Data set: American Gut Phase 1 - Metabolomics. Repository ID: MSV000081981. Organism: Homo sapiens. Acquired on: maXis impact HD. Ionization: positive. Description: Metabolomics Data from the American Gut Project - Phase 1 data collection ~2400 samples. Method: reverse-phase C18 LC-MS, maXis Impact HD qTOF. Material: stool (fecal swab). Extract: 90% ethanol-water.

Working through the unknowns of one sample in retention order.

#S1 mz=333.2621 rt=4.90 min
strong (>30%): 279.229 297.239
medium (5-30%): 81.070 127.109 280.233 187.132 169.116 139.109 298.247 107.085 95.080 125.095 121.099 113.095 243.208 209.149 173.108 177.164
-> Composition C18H37O5+; not identified further. This scan alone may not settle the call.

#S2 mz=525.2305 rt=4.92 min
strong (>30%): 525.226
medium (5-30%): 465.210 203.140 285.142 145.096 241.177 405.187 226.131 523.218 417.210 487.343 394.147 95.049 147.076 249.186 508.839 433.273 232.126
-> Ion formula probably C24H38NaO11+. This scan alone may not settle the call.

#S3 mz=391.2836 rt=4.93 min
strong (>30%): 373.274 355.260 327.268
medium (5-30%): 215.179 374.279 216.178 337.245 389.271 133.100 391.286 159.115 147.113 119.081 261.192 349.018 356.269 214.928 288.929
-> Composition C24H39O4+; not identified further. This scan alone may not settle the call. Confidence 0.98.
Peak assignments: 391.286: precursor | 373.274: C24H37O3+ (H2O lost) | 327.268: C23H35O+ (CH2O2 + H2O lost) | 215.179: C16H23+ | 133.100: C10H13+

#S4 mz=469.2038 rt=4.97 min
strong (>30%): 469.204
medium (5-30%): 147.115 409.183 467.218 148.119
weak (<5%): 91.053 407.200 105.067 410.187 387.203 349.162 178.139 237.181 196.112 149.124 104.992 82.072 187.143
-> Ion formula probably C21H34NaO10+.

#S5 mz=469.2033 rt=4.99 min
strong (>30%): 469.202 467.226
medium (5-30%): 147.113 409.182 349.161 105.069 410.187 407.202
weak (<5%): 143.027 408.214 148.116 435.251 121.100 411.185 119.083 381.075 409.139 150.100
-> Ion formula probably C21H34NaO10+. This scan alone may not settle the call.

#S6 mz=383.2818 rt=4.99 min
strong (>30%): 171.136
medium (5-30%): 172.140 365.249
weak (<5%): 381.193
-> Candidate ion formulas, none certain: C23H35N4O+ (score 0.18, explains 55%).

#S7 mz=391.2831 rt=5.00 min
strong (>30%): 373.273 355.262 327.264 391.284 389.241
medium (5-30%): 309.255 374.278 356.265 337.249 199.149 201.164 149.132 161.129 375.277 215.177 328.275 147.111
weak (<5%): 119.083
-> Composition C24H39O4+; not identified further. This scan alone may not settle the call. Confidence 0.98.
Peak assignments: 391.284: precursor | 373.273: C24H37O3+ (H2O lost) | 355.262: C24H35O2+ (2 H2O lost) | 309.255: C23H33+ (CH6O4 lost) | 201.164: C15H21+ | 199.149: C15H19+ | 149.132: C11H17+
Chance of each structure for C24H38O4 [M+H]+: 12-Ketolithocholic acid, CC(CCC(=O)O)C1CCC2C3CCC4CC(O)CCC4(C)C3CC(=O)C12C 9% | CC(CCC(=O)O)C1CCC2C3CCC4CCCCC4(C)C3C(=O)C(O)C12C 4% | other 87%

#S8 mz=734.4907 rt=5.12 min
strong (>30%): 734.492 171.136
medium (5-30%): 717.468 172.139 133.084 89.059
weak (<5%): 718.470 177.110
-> Ion formula probably C34H72NO15+. Another ion of the same compound would help confirm this.

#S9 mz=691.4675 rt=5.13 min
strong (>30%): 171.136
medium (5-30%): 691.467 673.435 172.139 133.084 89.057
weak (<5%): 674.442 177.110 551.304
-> Ion formula probably C32H68NO14+. What was isolated is the M+1 isotope of that ion.

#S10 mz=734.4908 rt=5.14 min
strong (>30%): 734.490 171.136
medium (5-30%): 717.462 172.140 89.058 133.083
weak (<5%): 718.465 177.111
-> Ion formula probably C34H72NO15+. Another ion of the same compound would help confirm this.

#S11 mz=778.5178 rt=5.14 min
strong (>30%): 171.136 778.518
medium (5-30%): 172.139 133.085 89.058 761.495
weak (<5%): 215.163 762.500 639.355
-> Ion formula probably C36H76NO16+. Another ion of the same compound would help confirm this. Some main peaks are unassigned, so the spectrum may be mixed.

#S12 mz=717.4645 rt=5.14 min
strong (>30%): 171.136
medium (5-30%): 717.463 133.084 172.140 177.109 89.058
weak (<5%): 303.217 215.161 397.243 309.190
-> Ion formula probably C34H69O15+. This scan alone may not settle the call. Some main peaks are unassigned, so the spectrum may be mixed.

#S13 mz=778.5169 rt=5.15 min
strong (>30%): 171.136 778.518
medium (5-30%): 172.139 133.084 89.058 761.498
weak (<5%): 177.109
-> Ion formula probably C36H76NO16+. Another ion of the same compound would help confirm this. Some main peaks are unassigned, so the spectrum may be mixed.

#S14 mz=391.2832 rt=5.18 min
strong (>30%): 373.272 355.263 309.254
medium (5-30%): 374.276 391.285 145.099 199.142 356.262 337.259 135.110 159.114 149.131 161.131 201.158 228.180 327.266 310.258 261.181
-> Composition C24H39O4+; not identified further. This scan alone may not settle the call. Some main peaks are unassigned, so the spectrum may be mixed.

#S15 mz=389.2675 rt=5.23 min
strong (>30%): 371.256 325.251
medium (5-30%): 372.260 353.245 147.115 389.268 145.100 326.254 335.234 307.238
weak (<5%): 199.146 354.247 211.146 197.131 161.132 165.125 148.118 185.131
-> Composition C24H37O4+; not identified further. This scan alone may not settle the call. Confidence 0.97.
Peak assignments: 389.268: precursor | 371.256: C24H35O3+ (H2O lost) | 353.245: C24H33O2+ (2 H2O lost) | 325.251: C23H33O+ (CH2O2 + H2O lost) | 211.146: C16H19+

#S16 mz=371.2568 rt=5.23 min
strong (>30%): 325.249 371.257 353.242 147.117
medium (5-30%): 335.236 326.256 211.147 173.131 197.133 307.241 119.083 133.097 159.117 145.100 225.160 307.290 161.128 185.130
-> Composition C24H35O3+; not identified further.

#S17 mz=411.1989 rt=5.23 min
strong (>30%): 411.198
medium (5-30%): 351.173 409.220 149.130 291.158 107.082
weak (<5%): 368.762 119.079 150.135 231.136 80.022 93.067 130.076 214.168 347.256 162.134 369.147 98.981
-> Ion formula probably C19H32NaO8+.

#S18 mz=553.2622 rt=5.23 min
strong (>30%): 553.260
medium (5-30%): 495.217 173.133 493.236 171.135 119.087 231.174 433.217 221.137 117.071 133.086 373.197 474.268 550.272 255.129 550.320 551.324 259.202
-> Composition C26H42NaO11+; not identified further. This scan alone may not settle the call.

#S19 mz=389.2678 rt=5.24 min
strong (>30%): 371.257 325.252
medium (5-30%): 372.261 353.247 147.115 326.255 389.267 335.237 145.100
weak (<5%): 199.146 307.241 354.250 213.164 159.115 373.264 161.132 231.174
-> Tentatively 3,12-Diketocholanic acid, CC(CCC(=O)O)C1CCC2C3CCC4CC(=O)CCC4(C)C3CC(=O)C12C or a related isomer (C24H36O4, [M+H]+). Class: Steroids and steroid derivatives. Confidence 0.51.
Peak assignments: 389.267: precursor | 371.257: C24H35O3+ (H2O lost) | 353.247: C24H33O2+ (2 H2O lost) | 335.237: C24H31O+ (3 H2O lost) | 325.252: C23H33O+ (CH2O2 + H2O lost) | 307.241: C23H31+ (CH6O4 lost)
Chance of each structure for C24H36O4 [M+H]+: 3,12-Diketocholanic acid, CC(CCC(=O)O)C1CCC2C3CCC4CC(=O)CCC4(C)C3CC(=O)C12C 32% | 7,12-Dioxo-5beta-cholan-24-oic acid, CC(CCC(=O)O)C1CCC2C3C(=O)CC4CCCCC4(C)C3CC(=O)C12C 5% | other 63%

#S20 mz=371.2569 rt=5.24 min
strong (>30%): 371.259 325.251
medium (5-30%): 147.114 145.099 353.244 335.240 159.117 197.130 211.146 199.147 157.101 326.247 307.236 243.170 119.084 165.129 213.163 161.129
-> Composition C24H35O3+; not identified further. This scan alone may not settle the call.

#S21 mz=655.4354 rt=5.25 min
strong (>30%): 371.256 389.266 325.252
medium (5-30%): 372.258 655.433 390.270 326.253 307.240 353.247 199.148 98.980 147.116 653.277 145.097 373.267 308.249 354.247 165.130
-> By mass alone: 147.116 C11H15+, 145.097 C6H13N2O2+.

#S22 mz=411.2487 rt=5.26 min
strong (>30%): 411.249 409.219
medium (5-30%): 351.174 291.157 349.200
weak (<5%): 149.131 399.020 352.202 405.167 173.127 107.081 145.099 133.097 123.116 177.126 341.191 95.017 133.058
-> Ion formula probably C24H36NaO4+. This scan alone may not settle the call.

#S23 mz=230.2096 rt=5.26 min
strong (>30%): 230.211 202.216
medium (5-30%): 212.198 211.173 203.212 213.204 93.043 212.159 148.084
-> Ion formula probably C13H28NO2+.

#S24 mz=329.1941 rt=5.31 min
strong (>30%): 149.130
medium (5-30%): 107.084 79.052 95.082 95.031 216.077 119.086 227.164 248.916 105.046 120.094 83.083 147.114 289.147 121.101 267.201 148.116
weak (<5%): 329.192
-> Composition C17H29O6+; not identified further. This scan alone may not settle the call. Some main peaks are unassigned, so the spectrum may be mixed.

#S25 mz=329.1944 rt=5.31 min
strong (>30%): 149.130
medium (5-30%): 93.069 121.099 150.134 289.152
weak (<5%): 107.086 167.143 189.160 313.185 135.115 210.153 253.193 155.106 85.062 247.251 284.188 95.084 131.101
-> Ion formula probably C17H29O6+. This scan alone may not settle the call. Some main peaks are unassigned, so the spectrum may be mixed.
